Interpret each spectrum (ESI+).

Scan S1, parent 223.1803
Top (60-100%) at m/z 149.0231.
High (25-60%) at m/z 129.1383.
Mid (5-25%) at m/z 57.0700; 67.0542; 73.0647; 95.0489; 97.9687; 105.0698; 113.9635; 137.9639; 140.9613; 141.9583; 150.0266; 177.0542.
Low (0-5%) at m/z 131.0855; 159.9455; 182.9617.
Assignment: Low-mass fragments fit 129.1383 C7H17N2+, 105.0698 C8H9+, 67.0542 C5H7+, 57.0700 C4H9+. Elutes at 604 s.

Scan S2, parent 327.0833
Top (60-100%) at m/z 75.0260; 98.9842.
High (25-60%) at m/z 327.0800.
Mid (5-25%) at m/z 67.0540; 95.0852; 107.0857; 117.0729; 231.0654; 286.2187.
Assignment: Low-mass fragments fit 107.0857 C8H11+, 95.0852 C7H11+, 67.0540 C5H7+. Elutes at 613 s.

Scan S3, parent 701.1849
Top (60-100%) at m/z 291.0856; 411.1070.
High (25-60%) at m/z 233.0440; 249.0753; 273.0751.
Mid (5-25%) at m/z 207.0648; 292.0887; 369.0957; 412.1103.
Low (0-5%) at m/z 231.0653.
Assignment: No annotation. Elutes at 598 s.

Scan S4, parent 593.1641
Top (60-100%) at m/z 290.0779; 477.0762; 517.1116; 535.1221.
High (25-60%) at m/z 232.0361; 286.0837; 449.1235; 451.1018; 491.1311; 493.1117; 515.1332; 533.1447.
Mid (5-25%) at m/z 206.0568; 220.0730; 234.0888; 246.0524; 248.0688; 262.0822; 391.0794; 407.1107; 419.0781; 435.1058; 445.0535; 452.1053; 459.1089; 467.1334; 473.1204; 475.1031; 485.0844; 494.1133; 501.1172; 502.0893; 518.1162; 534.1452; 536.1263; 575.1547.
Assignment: No confident match or formula. Elutes at 614 s.

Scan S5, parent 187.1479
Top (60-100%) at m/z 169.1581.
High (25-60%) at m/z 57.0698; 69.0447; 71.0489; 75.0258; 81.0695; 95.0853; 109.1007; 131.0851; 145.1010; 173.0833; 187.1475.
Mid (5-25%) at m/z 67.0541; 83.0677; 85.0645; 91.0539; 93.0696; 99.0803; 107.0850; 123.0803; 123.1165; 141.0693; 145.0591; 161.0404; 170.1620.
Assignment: Low-mass fragments fit 145.1010 C11H13+, 131.0851 C10H11+, 109.1007 C8H13+, 107.0850 C8H11+, 95.0853 C7H11+, 93.0696 C7H9+, 91.0539 C7H7+, 81.0695 C6H9+, 67.0541 C5H7+, 57.0698 C4H9+. Elutes at 597 s.

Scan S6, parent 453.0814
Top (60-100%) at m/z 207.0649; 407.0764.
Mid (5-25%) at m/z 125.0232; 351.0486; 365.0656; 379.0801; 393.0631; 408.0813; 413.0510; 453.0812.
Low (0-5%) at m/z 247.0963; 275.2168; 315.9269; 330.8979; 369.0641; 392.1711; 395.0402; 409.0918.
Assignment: Unassigned. Elutes at 597 s.

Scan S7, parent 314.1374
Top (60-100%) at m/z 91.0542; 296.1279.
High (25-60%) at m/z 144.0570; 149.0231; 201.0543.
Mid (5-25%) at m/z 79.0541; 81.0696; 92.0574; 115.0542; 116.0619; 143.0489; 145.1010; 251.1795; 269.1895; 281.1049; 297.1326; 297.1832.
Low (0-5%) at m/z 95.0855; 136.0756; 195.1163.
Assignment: Low-mass fragments fit 145.1010 C11H13+, 115.0542 C9H7+, 91.0542 C7H7+, 81.0696 C6H9+, 79.0541 C6H7+. Elutes at 606 s.

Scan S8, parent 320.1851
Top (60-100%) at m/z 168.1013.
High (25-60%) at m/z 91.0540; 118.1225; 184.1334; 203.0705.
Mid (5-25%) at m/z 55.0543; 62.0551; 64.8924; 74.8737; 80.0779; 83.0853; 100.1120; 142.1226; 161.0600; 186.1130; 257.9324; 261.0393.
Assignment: Low-mass fragments fit 118.1225 C6H16NO+, 100.1120 C6H14N+, 91.0540 C7H7+, 83.0853 C6H11+, 55.0543 C4H7+. Elutes at 605 s.

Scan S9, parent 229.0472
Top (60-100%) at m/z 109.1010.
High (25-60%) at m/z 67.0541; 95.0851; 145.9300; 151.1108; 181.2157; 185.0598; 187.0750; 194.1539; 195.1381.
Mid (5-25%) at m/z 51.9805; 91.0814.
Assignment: Low-mass fragments fit 67.0541 C5H7+. Elutes at 598 s.

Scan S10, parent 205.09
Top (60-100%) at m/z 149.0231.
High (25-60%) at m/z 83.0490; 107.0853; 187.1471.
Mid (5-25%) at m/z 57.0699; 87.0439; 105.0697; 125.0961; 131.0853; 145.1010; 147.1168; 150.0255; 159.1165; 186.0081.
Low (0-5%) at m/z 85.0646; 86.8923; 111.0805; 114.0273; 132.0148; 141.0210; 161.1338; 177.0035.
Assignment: Low-mass fragments fit 159.1165 C12H15+, 145.1010 C11H13+, 131.0853 C10H11+, 87.0439 C4H7O2+, 57.0699 C4H9+. Elutes at 596 s.

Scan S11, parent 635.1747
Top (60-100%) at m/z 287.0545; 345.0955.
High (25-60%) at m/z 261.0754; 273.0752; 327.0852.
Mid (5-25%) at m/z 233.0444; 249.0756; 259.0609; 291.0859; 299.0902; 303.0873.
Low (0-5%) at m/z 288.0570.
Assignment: No annotation. Elutes at 603 s.

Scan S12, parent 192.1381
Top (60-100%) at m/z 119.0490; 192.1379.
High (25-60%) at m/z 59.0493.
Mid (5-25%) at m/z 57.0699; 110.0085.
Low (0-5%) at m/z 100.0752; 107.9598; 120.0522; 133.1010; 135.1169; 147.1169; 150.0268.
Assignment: Low-mass fragments fit 59.0493 C3H7O+, 57.0699 C4H9+. Elutes at 609 s.

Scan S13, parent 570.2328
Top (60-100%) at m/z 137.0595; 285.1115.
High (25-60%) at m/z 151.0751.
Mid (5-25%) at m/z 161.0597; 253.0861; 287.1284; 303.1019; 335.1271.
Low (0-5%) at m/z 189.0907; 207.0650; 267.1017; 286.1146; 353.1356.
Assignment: Unknown. Elutes at 599 s.

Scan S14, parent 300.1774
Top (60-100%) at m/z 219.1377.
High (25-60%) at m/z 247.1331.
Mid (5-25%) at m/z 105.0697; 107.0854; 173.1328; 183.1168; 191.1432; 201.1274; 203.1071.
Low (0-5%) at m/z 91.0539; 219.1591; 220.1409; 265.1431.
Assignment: Low-mass fragments fit 173.1328 C13H17+, 107.0854 C8H11+, 105.0697 C8H9+. Elutes at 597 s.

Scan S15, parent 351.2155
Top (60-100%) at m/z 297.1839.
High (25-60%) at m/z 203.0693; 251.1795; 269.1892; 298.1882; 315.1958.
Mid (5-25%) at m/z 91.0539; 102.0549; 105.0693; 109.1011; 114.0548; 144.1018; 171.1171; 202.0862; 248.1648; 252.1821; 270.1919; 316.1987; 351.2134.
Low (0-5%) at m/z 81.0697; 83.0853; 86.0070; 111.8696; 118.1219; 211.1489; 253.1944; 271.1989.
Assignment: Low-mass fragments fit 171.1171 C13H15+, 114.0548 C5H8NO2+, 109.1011 C8H13+, 105.0693 C8H9+, 102.0549 C4H8NO2+, 91.0539 C7H7+. Elutes at 605 s.

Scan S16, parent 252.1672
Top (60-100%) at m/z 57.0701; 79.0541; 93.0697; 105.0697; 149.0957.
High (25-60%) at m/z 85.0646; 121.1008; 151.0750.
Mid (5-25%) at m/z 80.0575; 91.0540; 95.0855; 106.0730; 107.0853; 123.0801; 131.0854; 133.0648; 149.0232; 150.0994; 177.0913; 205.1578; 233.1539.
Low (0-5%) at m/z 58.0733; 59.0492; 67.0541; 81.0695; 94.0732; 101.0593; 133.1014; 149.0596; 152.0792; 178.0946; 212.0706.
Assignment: Low-mass fragments fit 95.0855 C7H11+, 57.0701 C4H9+. Elutes at 610 s.

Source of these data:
Listed for the study as a whole: Bacteria, Fungi
MS platform: Q Exactive Plus
This injection: method: reverse phase LC-MS/MS, Q Exactive Plus; extract: ethanol swab extract; material: surface swab extract (ethanol) of wetted wood coupon
Dataset: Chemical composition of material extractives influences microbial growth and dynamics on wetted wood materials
